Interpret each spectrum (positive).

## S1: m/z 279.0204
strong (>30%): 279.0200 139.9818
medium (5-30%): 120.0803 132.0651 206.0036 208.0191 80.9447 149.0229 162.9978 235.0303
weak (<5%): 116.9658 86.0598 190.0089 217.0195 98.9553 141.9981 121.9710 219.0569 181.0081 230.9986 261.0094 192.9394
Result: Ion formula probably C10H12KN2O3S+. Another ion of the same compound would help confirm this. Confidence 0.70. Retention 334 s. Collision energy 35.
Assigned peaks: m/z 279.0200 C10H12KN2O3S+ precursor; m/z 261.0094 C10H10KN2O2S+ (loss of H2O); m/z 235.0303 C9H12KN2OS+ (loss of CO2); m/z 230.9986 C9H8KN2OS+ (loss of CH4O2); m/z 217.0195 C9H10KN2S+ (loss of CH2O3); m/z 208.0191 C8H11KNOS+ (loss of C2HNO2); m/z 206.0036 C8H9KNOS+ (loss of C2H3NO2); m/z 190.0089 C8H9KNS+ (loss of C2H3NO3); m/z 181.0081 C7H10KOS+ (loss of C3H2N2O2); m/z 162.9978 C7H8KS+ (loss of C3H4N2O3); m/z 149.0229 C8H5O3+ (loss of C2H7KN2S); m/z 132.0651 C5H10NO3+ (loss of C5H2KNS); m/z 120.0803 C8H10N+ (loss of C2H2KNO3S); m/z 86.0598 C4H8NO+ (loss of C6H4KNO2S)

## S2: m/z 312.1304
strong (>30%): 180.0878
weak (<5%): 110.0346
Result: [M+H]+ of C12H17N5O5, probably N2,N2-Dimethylguanosine, CN(C)c1nc2c(ncn2C2OC(CO)C(O)C2O)c(=O)[nH]1. Confidence 0.85. Retention 336 s. Collision energy 35.
Assigned peaks: m/z 180.0878 C7H10N5O+ (loss of C5H8O4)
Ranked candidates for C12H17N5O5 [M+H]+: 85% N2,N2-Dimethylguanosine, CN(C)c1nc2c(ncn2C2OC(CO)C(O)C2O)c(=O)[nH]1; 15% none of these

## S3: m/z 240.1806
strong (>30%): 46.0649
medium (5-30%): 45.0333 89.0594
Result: Ion formula probably C10H26NO5+. This spectrum alone may not be enough to confirm it. Confidence 0.81. Retention 337 s. Collision energy 35.
Assigned peaks: m/z 89.0594 C4H9O2+ (loss of C6H17NO3); m/z 45.0333 C2H5O+ (loss of C8H21NO4)

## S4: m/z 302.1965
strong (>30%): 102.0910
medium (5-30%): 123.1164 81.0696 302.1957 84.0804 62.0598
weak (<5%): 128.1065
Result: [M+H]+ of C15H27NO5; best candidate, uncertain: CC1(C)CC(OC(=O)CCC(=O)O)CC(C)(C)N1CCO. Confidence 0.65. Retention 338 s. Collision energy 35.
Assigned peaks: m/z 302.1957 C15H28NO5+ precursor; m/z 123.1164 C9H15+ (loss of C6H13NO5); m/z 102.0910 C5H12NO+; m/z 84.0804 C5H10N+; m/z 81.0696 C6H9+; m/z 62.0598 C2H8NO+
Ranked candidates for C15H27NO5 [M+H]+: 65% CC1(C)CC(OC(=O)CCC(=O)O)CC(C)(C)N1CCO; 5% CC1(C)CC(O)CC(C)(C)N1CCOC(=O)CCC(=O)O; 4% CCON1C(C)(C)CC(OC(=O)CCC(=O)O)CC1(C)C; 3% CC(O)N1C(C)(C)CC(OC(=O)CCC(=O)O)CC1(C)C; 23% none of these

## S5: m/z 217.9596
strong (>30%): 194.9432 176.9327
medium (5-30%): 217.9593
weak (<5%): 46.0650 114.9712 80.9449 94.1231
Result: Likely salt cluster ion: C4H7NO3NaK2+. Confidence 0.97. Retention 341 s. Collision energy 35.

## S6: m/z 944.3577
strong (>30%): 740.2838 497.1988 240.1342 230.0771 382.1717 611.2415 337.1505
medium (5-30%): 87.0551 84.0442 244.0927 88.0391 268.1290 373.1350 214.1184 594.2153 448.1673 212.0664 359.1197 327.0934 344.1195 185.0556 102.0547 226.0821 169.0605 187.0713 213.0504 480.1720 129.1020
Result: Unassigned. Retention 345 s. Collision energy 35.

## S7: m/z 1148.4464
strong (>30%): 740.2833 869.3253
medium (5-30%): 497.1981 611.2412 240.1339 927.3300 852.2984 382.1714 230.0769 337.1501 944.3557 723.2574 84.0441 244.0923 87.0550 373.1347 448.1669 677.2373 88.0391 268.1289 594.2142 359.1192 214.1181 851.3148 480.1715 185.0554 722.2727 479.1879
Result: No annotation. Retention 346 s. Collision energy 35.

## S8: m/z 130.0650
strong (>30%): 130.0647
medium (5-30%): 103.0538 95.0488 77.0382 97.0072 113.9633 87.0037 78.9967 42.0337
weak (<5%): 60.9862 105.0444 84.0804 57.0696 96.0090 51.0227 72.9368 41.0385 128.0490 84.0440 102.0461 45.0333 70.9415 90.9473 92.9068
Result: The ion is C9H8N+. May be an in-source fragment. Retention 346 s. Collision energy 35.

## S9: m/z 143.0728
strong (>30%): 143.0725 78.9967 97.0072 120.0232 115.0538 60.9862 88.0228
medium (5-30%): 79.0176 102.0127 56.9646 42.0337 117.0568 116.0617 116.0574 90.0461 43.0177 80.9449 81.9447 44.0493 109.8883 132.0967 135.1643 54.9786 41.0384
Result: Neutral losses: HCN to 116.0617. Retention 346 s. Collision energy 35.

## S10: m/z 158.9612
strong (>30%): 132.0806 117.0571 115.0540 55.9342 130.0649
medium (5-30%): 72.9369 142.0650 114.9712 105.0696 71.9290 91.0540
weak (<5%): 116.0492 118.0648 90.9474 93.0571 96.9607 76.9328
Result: Likely inorganic or metal-containing ion. This scan alone may not settle the call. Confidence 0.78. The spectrum may be mixed. Retention 346 s. Collision energy 35.

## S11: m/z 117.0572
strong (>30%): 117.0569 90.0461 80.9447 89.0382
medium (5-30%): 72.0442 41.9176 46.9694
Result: Neutral losses: HCN to 90.0461. Retention 347 s. Collision energy 35.

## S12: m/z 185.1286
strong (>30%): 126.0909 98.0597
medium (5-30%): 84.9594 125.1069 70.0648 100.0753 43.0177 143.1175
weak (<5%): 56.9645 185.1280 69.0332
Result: [M+H]+ of C9H16N2O2; a weak lead is N-[3-(2-oxopyrrolidin-1-yl)propyl]acetamide, CC(=O)NCCCN1CCCC1=O or something close to it. Confidence 0.52. Retention 349 s. Collision energy 35.
Assigned peaks: m/z 185.1280 C9H17N2O2+ precursor; m/z 143.1175 C7H15N2O+ (loss of C2H2O); m/z 126.0909 C7H12NO+ (loss of C2H5NO); m/z 125.1069 C7H13N2+ (loss of C2H4O2); m/z 100.0753 C5H10NO+ (loss of C4H7NO); m/z 98.0597 C5H8NO+ (loss of C4H9NO); m/z 70.0648 C4H8N+ (loss of C5H9NO2); m/z 43.0177 C2H3O+ (loss of C7H14N2O)
Ranked candidates for C9H16N2O2 [M+H]+: 45% N-[3-(2-oxopyrrolidin-1-yl)propyl]acetamide, CC(=O)NCCCN1CCCC1=O; 55% none of these

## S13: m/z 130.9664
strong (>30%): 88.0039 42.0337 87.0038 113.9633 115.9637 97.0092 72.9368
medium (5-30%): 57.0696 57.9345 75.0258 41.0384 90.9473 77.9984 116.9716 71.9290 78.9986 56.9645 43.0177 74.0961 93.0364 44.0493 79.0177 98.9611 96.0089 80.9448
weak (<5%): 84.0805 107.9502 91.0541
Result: No confident match or formula. Retention 352 s. Collision energy 35.

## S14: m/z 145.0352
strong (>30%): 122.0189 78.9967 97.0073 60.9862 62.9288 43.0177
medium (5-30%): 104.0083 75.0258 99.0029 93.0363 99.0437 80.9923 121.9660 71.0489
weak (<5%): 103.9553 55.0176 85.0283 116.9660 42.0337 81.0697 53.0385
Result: No annotation. Retention 354 s. Collision energy 35.

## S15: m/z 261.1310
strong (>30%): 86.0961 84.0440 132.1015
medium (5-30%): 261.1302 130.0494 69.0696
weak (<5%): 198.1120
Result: No annotation. Retention 356 s. Collision energy 35.

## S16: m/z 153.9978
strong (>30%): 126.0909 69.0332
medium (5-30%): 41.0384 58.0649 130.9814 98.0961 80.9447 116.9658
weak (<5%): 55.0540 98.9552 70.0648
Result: Likely inorganic or metal-containing ion. This scan alone may not settle the call. Confidence 0.78. The spectrum may be mixed. Retention 356 s. Collision energy 35.

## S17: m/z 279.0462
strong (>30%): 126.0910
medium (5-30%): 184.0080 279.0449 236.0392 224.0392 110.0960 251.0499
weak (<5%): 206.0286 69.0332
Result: Unassigned. Retention 357 s. Collision energy 35.

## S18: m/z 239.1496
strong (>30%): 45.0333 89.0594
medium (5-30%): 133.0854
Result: [M+H]+ of C10H22O6; probably pentaethylene glycol, OCCOCCOCCOCCOCCO or a near isomer. Class: Organooxygen compounds. Confidence 0.80. Retention 357 s. Collision energy 35.
Assigned peaks: m/z 133.0854 C6H13O3+ (loss of C4H10O3); m/z 89.0594 C4H9O2+ (loss of C6H14O4); m/z 45.0333 C2H5O+ (loss of C8H18O5)
Ranked candidates for C10H22O6 [M+H]+: 33% pentaethylene glycol, OCCOCCOCCOCCOCCO; 67% none of these

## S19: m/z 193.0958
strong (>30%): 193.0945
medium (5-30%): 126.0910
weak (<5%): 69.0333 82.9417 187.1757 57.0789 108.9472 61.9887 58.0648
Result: Unknown. Retention 358 s. Collision energy 35.

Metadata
Sample origin: Homo sapiens
MS platform: Thermo Orbitrap Fusion Lumos Tribrid
Study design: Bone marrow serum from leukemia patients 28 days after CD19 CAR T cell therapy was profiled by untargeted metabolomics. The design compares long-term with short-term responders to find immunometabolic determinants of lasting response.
Sample: material: bone marrow serum; clinical group: leukemia, long-term responder to CD19 CAR T therapy; method: reversed-phase positive; time: day 28 after CAR T infusion; treatment: CD19 CAR T cell therapy
Dataset: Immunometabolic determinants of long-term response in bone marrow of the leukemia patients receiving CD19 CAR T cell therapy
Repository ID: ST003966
